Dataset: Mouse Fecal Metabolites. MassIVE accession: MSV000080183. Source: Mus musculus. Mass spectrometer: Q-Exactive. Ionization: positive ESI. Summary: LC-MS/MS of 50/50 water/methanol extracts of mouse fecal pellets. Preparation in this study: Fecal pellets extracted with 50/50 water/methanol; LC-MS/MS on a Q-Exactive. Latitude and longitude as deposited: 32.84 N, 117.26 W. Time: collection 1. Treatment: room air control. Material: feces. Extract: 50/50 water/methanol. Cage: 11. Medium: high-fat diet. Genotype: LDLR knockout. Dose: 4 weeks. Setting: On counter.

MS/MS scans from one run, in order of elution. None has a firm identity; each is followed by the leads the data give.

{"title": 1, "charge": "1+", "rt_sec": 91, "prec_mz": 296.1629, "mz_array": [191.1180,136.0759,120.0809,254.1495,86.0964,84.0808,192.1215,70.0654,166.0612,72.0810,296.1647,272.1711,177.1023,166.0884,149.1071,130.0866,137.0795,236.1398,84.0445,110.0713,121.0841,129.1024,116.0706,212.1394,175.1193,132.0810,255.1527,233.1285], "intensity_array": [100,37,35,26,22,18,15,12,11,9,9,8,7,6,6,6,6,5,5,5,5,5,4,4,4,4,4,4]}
Ion formula probably C14H22N3O4+. A better scan would help confirm this. Estimated probability 0.73.
Peaks: 254.1495 C12H20N3O3+ loss of C2H2O | 236.1398 C12H18N3O2+ loss of C2H4O2 | 212.1394 C10H18N3O2+ loss of C4H4O2 | 191.1180 C11H15N2O+ loss of C3H7NO3 | 177.1023 C10H13N2O+ loss of C4H9NO3 | 166.0612 C7H8N3O2+ loss of C7H14O2 | 149.1071 C9H13N2+ loss of C5H9NO4 | 136.0759 C8H10NO+ loss of C6H12N2O3 | 132.0810 C9H10N+ loss of C5H12N2O4 | 130.0866 C6H12NO2+ loss of C8H10N2O2 | 129.1024 C6H13N2O+ loss of C8H9NO3 | 120.0809 C8H10N+ loss of C6H12N2O4 | 116.0706 C5H10NO2+ loss of C9H12N2O2 | 110.0713 C5H8N3+ loss of C9H14O4 | 86.0964 C5H12N+ | 84.0808 C5H10N+ | 84.0445 C4H6NO+ | 72.0810 C4H10N+ | 70.0654 C4H8N+

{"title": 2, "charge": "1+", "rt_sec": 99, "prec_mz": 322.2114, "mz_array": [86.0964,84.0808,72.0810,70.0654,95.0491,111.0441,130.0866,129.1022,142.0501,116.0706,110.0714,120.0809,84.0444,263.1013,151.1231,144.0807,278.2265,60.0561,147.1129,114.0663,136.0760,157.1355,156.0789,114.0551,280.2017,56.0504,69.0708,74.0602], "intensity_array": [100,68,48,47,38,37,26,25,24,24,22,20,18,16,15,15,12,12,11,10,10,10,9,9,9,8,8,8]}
Candidate ion formulas, none certain: C17H28N3O3+ (93% of fragment height). Fragments with one fitting formula: 151.1231 C9H15N2+, 144.0807 C10H10N+, 142.0501 C6H8NO3+, 120.0809 C8H10N+, 116.0706 C5H10NO2+, 114.0551 C5H8NO2+, 86.0964 C5H12N+, 84.0808 C5H10N+, 84.0444 C4H6NO+, 74.0602 C3H8NO+, 72.0810 C4H10N+, 70.0654 C4H8N+, 69.0708 C5H9+, 56.0504 C3H6N+.

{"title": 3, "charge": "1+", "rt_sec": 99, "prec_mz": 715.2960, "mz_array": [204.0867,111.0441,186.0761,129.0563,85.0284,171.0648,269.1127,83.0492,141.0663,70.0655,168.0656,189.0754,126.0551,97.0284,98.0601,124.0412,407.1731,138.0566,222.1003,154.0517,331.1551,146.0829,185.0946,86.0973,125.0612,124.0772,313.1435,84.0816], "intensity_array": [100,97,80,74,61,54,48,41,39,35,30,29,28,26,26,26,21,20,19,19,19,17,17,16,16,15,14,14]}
Fragments with one fitting formula: 86.0973 C5H12N+, 85.0284 C4H5O2+, 84.0816 C5H10N+, 70.0655 C4H8N+.

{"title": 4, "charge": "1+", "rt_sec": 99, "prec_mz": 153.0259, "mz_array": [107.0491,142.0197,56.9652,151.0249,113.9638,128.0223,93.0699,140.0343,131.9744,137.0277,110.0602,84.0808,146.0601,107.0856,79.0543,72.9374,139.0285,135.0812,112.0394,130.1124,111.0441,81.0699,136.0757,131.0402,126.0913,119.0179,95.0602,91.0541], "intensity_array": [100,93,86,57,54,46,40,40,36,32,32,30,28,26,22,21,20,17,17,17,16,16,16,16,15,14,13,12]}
Fragments with one fitting formula: 91.0541 C7H7+, 79.0543 C6H7+.

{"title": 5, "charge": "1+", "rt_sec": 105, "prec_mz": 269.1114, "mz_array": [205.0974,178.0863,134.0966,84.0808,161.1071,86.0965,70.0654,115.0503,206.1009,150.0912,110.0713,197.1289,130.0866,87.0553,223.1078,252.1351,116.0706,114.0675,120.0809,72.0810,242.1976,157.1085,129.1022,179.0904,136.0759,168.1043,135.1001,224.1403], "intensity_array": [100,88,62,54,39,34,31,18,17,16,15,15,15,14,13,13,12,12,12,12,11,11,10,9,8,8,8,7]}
C12H17N2O5+; most likely C12H16N2O5 as [M+H]+. No structure assigned. Likely class: Carboxylic acids and derivatives. Estimated probability 0.74.
Peaks: 223.1078 C11H15N2O3+ loss of CH2O2 | 205.0974 C11H13N2O2+ loss of CH2O2 + H2O | 197.1289 C10H17N2O2+ loss of C2O3 | 178.0863 C10H12NO2+ loss of C2H5NO3 | 161.1071 C10H13N2+ loss of C2H4O5 | 150.0912 C9H12NO+ loss of C3H5NO4 | 136.0759 C8H10NO+ loss of C4H7NO4 | 134.0966 C9H12N+ loss of C3H5NO5 | 130.0866 C6H12NO2+ loss of C6H5NO3 | 129.1022 C6H13N2O+ loss of C6H4O4 | 120.0809 C8H10N+ loss of C4H7NO5 | 116.0706 C5H10NO2+ loss of C7H7NO3 | 115.0503 C4H7N2O2+ loss of C8H10O3 | 87.0553 C3H7N2O+ loss of C9H10O4 | 86.0965 C5H12N+ loss of C7H5NO5 | 84.0808 C5H10N+ loss of C7H7NO5 | 72.0810 C4H10N+ loss of C8H7NO5 | 70.0654 C4H8N+ loss of C8H9NO5

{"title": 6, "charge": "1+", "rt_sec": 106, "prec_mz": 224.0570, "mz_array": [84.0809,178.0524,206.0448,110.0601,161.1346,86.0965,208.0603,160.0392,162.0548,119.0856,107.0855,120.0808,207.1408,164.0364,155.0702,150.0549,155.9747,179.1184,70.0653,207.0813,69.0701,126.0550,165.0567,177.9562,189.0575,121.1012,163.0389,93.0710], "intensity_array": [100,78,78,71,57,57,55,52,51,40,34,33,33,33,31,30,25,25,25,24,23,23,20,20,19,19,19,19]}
Ion formula probably C10H10NO5+. Another ion of the same compound would help confirm this.

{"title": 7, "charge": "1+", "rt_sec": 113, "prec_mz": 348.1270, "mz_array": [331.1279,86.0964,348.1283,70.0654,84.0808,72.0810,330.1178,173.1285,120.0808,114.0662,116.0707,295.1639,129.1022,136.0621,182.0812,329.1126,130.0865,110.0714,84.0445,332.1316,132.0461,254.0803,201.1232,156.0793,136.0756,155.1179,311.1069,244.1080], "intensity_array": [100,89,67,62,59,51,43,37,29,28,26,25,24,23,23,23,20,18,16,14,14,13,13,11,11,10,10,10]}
Mass differences fit H2O to 330.1178. Fragments with one fitting formula: 120.0808 C8H10N+, 116.0707 C5H10NO2+, 86.0964 C5H12N+, 84.0808 C5H10N+, 84.0445 C4H6NO+, 72.0810 C4H10N+, 70.0654 C4H8N+.

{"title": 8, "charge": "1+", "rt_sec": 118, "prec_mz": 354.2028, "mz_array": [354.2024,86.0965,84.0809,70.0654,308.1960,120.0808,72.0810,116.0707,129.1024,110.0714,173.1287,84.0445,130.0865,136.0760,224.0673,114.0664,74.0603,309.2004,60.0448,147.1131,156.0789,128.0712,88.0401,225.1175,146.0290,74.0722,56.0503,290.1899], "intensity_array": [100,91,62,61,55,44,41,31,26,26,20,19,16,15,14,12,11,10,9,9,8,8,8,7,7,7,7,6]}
Ion formula probably C15H29N3NaO5+. Another ion of the same compound would help confirm this. Estimated probability 0.69.
Peaks: 354.2024 precursor | 308.1960 C14H27N3NaO3+ loss of CH2O2 | 136.0760 C8H10NO+ | 130.0865 C6H12NO2+ | 129.1024 C6H13N2O+ | 128.0712 C6H10NO2+ | 120.0808 C8H10N+ | 116.0707 C5H10NO2+ | 114.0664 C4H8N3O+ | 110.0714 C5H8N3+ | 88.0401 C3H6NO2+ | 86.0965 C5H12N+ | 84.0809 C5H10N+ | 84.0445 C4H6NO+ | 74.0603 C3H8NO+ | 72.0810 C4H10N+ | 70.0654 C4H8N+ | 60.0448 C2H6NO+ | 56.0503 C3H6N+

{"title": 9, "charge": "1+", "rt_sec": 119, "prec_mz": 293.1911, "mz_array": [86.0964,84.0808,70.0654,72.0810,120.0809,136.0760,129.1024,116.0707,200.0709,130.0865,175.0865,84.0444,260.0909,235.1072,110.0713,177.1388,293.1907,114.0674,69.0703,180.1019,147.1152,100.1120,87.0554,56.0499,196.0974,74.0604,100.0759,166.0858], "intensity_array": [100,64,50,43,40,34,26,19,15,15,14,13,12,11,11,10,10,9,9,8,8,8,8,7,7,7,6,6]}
Fragments with one fitting formula: 116.0707 C5H10NO2+, 100.1120 C6H14N+, 87.0554 C3H7N2O+, 86.0964 C5H12N+, 84.0808 C5H10N+, 84.0444 C4H6NO+, 74.0604 C3H8NO+, 72.0810 C4H10N+, 70.0654 C4H8N+, 69.0703 C5H9+, 56.0499 C3H6N+.

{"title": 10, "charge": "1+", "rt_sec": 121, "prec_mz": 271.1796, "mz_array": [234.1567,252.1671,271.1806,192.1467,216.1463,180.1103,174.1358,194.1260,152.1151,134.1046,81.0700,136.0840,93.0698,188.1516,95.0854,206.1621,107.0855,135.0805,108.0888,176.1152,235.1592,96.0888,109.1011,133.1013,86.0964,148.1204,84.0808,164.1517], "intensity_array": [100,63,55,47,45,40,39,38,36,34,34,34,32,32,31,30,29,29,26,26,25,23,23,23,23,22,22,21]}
Fragments with one fitting formula: 133.1013 C10H13+, 109.1011 C8H13+, 107.0855 C8H11+, 95.0854 C7H11+, 93.0698 C7H9+, 86.0964 C5H12N+, 84.0808 C5H10N+, 81.0700 C6H9+.

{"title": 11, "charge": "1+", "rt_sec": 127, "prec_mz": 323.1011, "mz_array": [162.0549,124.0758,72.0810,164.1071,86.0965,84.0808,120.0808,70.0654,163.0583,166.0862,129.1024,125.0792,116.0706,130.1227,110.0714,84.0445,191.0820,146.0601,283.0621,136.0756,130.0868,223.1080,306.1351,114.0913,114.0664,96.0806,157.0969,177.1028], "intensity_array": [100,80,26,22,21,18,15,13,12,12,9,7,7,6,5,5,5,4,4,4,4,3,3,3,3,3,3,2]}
Possibly a dimer of the ion at 162.0549. Fragments with one fitting formula: 120.0808 C8H10N+, 116.0706 C5H10NO2+, 86.0965 C5H12N+, 84.0808 C5H10N+, 72.0810 C4H10N+, 70.0654 C4H8N+.

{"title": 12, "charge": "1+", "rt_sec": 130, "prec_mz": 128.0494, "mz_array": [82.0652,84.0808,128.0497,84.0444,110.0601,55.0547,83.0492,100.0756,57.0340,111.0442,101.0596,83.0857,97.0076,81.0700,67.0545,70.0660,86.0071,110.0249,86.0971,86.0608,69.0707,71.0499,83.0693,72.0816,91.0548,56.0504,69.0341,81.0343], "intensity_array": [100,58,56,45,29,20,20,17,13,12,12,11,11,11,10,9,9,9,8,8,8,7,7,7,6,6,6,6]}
Ion formula probably C9H6N+. Another ion of the same compound would help confirm this. Much of the strong signal is not assigned to this ion.

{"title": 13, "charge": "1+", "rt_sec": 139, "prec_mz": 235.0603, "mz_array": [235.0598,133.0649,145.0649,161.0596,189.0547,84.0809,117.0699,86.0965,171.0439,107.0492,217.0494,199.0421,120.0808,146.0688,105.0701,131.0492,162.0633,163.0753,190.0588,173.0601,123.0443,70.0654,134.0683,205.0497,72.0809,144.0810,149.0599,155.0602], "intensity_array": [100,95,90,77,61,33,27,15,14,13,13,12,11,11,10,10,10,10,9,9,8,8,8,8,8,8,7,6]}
Mass differences fit H2O to 217.0494, CH2O2 to 189.0547, CH2O2 + H2O to 171.0439, C2H2O3 to 161.0596. Fragments with one fitting formula: 117.0699 C9H9+, 105.0701 C8H9+, 86.0965 C5H12N+, 84.0809 C5H10N+, 72.0809 C4H10N+, 70.0654 C4H8N+.

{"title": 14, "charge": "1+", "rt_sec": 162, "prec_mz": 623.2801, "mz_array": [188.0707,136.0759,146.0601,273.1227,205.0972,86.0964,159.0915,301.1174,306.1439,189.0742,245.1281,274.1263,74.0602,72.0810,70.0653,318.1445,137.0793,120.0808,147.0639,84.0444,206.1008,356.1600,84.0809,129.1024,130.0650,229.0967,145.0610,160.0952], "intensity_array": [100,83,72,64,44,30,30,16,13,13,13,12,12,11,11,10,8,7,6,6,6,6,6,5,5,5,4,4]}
Ion formula probably C31H39N6O8+. Estimated probability 0.76.
Peaks: 356.1600 C19H22N3O4+ | 318.1445 C16H20N3O4+ | 306.1439 C15H20N3O4+ | 273.1227 C15H17N2O3+ | 245.1281 C14H17N2O2+ | 229.0967 C13H13N2O2+ | 205.0972 C11H13N2O2+ | 188.0707 C11H10NO2+ | 159.0915 C10H11N2+ | 146.0601 C9H8NO+ | 145.0610 C5H9N2O3+ | 136.0759 C8H10NO+ | 130.0650 C9H8N+ | 129.1024 C6H13N2O+ | 120.0808 C8H10N+ | 86.0964 C5H12N+ | 84.0809 C5H10N+ | 84.0444 C4H6NO+ | 74.0602 C3H8NO+ | 72.0810 C4H10N+ | 70.0653 C4H8N+

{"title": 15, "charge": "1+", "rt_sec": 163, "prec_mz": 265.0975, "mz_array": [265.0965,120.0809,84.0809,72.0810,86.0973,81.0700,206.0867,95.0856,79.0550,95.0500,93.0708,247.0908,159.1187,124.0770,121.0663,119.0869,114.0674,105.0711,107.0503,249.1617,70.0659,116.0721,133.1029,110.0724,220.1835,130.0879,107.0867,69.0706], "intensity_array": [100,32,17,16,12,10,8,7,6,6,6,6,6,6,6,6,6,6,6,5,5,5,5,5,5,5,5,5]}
Candidate ion formulas, none certain: C16H13N2O2+ (78% of fragment height). The first would be C16H12N2O2 as [M+H]+. Under C16H13N2O2+: assigned ions: 107.0503 C7H7O+, 105.0711 C8H9+, 95.0500 C6H7O+, 79.0550 C6H7+.

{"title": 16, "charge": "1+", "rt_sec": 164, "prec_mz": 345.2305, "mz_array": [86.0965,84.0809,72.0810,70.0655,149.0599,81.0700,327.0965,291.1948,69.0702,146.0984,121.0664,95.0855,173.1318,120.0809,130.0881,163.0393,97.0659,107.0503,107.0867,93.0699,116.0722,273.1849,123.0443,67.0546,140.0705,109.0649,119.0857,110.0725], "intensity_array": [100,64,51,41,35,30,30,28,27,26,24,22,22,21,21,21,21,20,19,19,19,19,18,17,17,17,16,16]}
Fragments with one fitting formula: 120.0809 C8H10N+, 119.0857 C9H11+, 107.0867 C8H11+, 107.0503 C7H7O+, 97.0659 C6H9O+, 95.0855 C7H11+, 93.0699 C7H9+, 86.0965 C5H12N+, 84.0809 C5H10N+, 81.0700 C6H9+, 72.0810 C4H10N+, 70.0655 C4H8N+, 69.0702 C5H9+, 67.0546 C5H7+.

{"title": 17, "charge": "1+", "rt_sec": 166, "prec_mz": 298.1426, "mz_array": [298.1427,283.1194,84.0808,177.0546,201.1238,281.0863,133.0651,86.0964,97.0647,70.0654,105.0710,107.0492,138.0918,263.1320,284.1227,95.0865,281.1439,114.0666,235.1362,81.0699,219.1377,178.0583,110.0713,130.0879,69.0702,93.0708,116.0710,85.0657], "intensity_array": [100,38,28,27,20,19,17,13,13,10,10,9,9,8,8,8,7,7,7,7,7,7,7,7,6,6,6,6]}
Ion formula probably C18H20NO3+. Estimated probability 0.55.
Peaks: 298.1427 precursor | 177.0546 C10H9O3+ loss of C8H11N | 138.0918 C8H12NO+ loss of C10H8O2 | 133.0651 C9H9O+ loss of C9H11NO2 | 116.0710 C5H10NO2+ loss of C13H10O | 107.0492 C7H7O+ loss of C11H13NO2 | 105.0710 C8H9+ loss of C10H11NO3 | 97.0647 C6H9O+ | 95.0865 C7H11+ | 93.0708 C7H9+ | 86.0964 C5H12N+ | 85.0657 C5H9O+ | 84.0808 C5H10N+ | 81.0699 C6H9+ | 70.0654 C4H8N+ | 69.0702 C5H9+

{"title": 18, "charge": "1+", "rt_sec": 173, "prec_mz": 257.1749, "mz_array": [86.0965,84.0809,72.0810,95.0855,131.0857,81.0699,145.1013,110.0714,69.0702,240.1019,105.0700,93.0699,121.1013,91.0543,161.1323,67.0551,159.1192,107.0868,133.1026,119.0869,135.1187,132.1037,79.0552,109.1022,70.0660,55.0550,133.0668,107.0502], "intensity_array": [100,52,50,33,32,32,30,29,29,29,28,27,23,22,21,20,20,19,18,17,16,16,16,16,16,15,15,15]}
Candidate ion formulas, none certain: C15H21N4+ (87% of fragment height). Fragments with one fitting formula: 121.1013 C9H13+, 109.1022 C8H13+, 107.0868 C8H11+, 95.0855 C7H11+, 93.0699 C7H9+, 86.0965 C5H12N+, 84.0809 C5H10N+, 81.0699 C6H9+, 79.0552 C6H7+, 72.0810 C4H10N+, 70.0660 C4H8N+, 69.0702 C5H9+, 67.0551 C5H7+, 55.0550 C4H7+.

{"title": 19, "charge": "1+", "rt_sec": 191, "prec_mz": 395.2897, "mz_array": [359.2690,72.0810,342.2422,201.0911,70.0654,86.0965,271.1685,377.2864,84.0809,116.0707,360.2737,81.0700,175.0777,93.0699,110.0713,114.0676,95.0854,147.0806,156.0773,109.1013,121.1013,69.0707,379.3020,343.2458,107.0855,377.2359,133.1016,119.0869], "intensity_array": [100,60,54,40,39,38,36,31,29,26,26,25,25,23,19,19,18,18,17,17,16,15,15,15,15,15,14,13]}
C22H39N2O4+; most likely C22H38N2O4 as [M+H]+. No structure assigned. Estimated probability 0.71.
Peaks: 359.2690 C22H35N2O2+ loss of 2 H2O | 342.2422 C22H32NO2+ loss of 2 H2O + NH3 | 201.0911 C13H13O2+ loss of C9H26N2O2 | 147.0806 C10H11O+ | 133.1016 C10H13+ | 121.1013 C9H13+ | 116.0707 C5H10NO2+ | 109.1013 C8H13+ | 107.0855 C8H11+ | 95.0854 C7H11+ | 93.0699 C7H9+ | 86.0965 C5H12N+ | 84.0809 C5H10N+ | 81.0700 C6H9+ | 72.0810 C4H10N+ | 70.0654 C4H8N+ | 69.0707 C5H9+
